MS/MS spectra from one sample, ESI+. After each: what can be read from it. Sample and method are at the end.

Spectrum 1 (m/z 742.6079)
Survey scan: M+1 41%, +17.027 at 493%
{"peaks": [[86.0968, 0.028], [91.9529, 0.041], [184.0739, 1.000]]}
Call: Ranked ion formulas (unconfirmed): C43H85NO6P+ 0.42. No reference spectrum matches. Retention time: 13.0 min. CE 27.5.

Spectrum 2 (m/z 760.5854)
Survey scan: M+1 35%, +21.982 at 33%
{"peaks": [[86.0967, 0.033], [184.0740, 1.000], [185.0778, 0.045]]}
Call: Probably PC 34:1, C42H82NO8P, as [M+H]+. Retention time: 13.1 min. CE 27.5.
Peaks:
- 184.0740 = C5H15NO4P+

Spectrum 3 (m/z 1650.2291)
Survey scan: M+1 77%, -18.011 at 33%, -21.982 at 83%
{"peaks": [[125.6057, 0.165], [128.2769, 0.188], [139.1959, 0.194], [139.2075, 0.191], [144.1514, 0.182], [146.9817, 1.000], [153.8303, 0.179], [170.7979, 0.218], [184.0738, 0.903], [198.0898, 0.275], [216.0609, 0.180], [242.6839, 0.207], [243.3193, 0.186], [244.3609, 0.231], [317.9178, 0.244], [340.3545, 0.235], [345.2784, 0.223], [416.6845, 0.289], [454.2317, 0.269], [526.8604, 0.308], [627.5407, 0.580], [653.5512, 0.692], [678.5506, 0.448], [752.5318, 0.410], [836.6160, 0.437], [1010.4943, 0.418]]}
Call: Best ion formula, uncertain: C92H176N2NaO16P2+. This ion alone may not settle the call. Some main peaks are unassigned, so the spectrum may be mixed. Retention time: 13.2 min. CE 27.5.

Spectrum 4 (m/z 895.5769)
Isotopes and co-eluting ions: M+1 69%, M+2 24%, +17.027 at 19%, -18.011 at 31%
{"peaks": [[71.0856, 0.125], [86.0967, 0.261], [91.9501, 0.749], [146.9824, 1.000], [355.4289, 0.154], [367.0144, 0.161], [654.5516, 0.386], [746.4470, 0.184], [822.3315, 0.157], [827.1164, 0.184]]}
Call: Fragments with one fitting formula: 86.0967 C5H12N+, 71.0856 C5H11+. Commonly read as 86.0967 (leucine or isoleucine immonium), though other structures fit. No confident formula. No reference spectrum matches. Retention time: 13.7 min. CE 27.5.

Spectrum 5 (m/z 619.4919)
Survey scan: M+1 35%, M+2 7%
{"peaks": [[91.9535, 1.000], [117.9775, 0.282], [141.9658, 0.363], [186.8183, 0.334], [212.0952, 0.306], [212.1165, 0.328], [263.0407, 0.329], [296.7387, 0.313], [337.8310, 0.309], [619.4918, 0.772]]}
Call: Best ion formula, uncertain: C36H68NaO6+. This ion alone may not settle the call. Some main peaks are unassigned, so the spectrum may be mixed. Retention time: 13.7 min. CE 27.5.

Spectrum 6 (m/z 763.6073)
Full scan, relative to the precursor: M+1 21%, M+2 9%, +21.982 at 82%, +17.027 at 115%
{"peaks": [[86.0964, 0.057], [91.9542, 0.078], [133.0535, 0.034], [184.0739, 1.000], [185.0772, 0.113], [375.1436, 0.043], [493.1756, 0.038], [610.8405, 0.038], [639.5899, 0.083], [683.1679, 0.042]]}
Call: Probably PC 34:0, C42H84NO8P, as [M+H]+. What was isolated is the M+1 isotope of that ion. Retention time: 13.8 min. CE 27.5.

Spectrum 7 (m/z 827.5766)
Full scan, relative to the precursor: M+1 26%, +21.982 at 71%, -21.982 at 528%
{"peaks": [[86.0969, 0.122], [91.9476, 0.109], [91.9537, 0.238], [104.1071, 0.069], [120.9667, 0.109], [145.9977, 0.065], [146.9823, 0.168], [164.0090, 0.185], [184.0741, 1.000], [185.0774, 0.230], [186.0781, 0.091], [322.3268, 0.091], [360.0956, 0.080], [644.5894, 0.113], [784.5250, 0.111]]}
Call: Fragments with one fitting formula: 104.1071 C5H14NO+, 86.0969 C5H12N+. No confident formula. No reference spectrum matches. Retention time: 14.3 min. CE 27.5.

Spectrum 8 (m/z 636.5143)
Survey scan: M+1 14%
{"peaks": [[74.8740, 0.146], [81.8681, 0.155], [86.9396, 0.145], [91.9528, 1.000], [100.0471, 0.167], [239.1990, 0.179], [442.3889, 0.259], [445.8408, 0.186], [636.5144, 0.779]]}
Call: Likely inorganic or metal-containing ion. Retention time: 14.8 min. CE 27.5.

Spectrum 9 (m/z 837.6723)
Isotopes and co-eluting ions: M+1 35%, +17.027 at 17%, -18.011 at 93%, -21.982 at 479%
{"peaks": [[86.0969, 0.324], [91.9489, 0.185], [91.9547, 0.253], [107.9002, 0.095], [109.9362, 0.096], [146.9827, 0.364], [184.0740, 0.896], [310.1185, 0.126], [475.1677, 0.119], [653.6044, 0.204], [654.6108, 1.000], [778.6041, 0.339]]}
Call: A weak lead: SM 42:2;O2, C47H93N2O6P, [M+Na]+. What was isolated is the M+2 isotope of that ion. Retention time: 15.3 min. CE 27.5.

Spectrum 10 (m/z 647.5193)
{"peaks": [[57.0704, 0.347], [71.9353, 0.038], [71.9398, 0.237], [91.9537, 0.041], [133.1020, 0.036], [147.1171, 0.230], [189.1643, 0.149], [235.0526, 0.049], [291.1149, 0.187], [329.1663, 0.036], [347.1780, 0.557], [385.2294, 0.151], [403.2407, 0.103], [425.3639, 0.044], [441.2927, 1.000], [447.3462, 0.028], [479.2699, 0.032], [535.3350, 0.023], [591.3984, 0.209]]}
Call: The ion is C38H72NaO6+. This ion alone may not settle the call. The spectrum may be mixed. Retention time: 15.6 min. CE 27.5.

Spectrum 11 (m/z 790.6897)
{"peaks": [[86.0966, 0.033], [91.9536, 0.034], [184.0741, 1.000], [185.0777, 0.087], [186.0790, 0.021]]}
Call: Probably SM 40:0;O2, C45H93N2O6P, as [M+H]+. What was isolated is the M+1 isotope of that ion. The spectrum may be mixed. Retention time: 15.9 min. CE 27.5.

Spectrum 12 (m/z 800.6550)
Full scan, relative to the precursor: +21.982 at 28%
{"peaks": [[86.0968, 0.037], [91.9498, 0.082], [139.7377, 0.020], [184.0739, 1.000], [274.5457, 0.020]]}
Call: Probably PC O-38:2, C46H90NO7P, as [M+H]+. Retention time: 15.9 min. CE 27.5.
Peaks:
- 184.0739 = C5H15NO4P+

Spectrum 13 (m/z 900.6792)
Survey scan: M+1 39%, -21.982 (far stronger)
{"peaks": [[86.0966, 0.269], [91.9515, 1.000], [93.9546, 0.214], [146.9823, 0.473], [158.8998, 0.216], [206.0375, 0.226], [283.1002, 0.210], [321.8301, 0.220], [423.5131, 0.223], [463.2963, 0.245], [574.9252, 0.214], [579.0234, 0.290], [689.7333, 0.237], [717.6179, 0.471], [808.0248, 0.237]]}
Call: Best ion formula, uncertain: C52H96NNaO7P+. This ion alone may not settle the call. Some main peaks are unassigned, so the spectrum may be mixed. Retention time: 16.4 min. CE 27.5.

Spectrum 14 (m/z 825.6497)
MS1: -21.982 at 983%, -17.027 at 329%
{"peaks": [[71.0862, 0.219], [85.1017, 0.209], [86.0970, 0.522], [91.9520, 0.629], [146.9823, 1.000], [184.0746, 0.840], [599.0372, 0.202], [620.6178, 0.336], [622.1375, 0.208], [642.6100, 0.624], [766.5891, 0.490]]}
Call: The ion is C47H90N2O7P+. This ion alone may not settle the call. Retention time: 16.5 min. CE 27.5.
Peaks:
- 620.6178 = C44H78N+
- 184.0746 = C5H15NO4P+
- 86.0970 = C5H12N+
- 85.1017 = C6H13+
- 71.0862 = C5H11+

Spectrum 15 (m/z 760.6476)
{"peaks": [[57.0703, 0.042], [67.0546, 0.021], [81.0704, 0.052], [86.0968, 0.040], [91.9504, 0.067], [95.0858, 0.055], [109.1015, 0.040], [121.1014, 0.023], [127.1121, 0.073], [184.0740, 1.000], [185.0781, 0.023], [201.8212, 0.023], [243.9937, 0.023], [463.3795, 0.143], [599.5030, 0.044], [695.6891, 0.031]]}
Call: Fragments with one fitting formula: 95.0858 C7H11+, 81.0704 C6H9+. No confident formula. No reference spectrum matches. The spectrum may be mixed. Retention time: 17.2 min. CE 27.5.

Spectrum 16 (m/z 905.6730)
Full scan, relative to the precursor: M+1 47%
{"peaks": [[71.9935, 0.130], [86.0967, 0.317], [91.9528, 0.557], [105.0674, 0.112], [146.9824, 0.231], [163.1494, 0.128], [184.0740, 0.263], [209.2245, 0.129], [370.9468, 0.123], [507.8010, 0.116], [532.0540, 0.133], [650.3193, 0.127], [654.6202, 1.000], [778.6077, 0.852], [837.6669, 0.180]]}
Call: Fragments with one fitting formula: 163.1494 C12H19+, 86.0967 C5H12N+. No confident formula. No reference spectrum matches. Retention time: 17.2 min. CE 27.5.

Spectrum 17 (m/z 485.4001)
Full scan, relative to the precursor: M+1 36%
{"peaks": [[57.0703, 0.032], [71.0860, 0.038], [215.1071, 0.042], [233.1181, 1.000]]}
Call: Ranked ion formulas (unconfirmed): C32H53O3+ 0.78; C29H57O3S+ 0.09. Top candidate: [M+H]+ of C32H52O3. Under C32H53O3+: assigned ions: 233.1181 C14H17O3+, 215.1071 C14H15O2+. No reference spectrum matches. Retention time: 17.3 min. CE 27.5.

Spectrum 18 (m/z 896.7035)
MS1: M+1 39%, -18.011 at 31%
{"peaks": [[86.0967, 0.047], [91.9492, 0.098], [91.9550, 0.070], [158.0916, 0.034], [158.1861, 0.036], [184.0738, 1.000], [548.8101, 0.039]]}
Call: Ion C52H99NO8P+, likely [M+H]+ of C52H98NO8P; structure open. Class: Glycerophospholipids. Retention time: 17.6 min. CE 27.5.
Peaks:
- 184.0738 = C5H15NO4P+
- 86.0967 = C5H12N+

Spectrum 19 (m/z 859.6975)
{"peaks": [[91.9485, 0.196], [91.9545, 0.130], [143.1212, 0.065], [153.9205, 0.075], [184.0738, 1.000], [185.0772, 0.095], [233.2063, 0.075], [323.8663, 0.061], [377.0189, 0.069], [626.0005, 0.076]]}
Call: Probably PC 41:1, C49H96NO8P, as [M+H]+. What was isolated is the M+1 isotope of that ion. Retention time: 17.7 min. CE 27.5.

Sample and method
Mass spectrometer: Thermo Q Exactive Orbitrap
This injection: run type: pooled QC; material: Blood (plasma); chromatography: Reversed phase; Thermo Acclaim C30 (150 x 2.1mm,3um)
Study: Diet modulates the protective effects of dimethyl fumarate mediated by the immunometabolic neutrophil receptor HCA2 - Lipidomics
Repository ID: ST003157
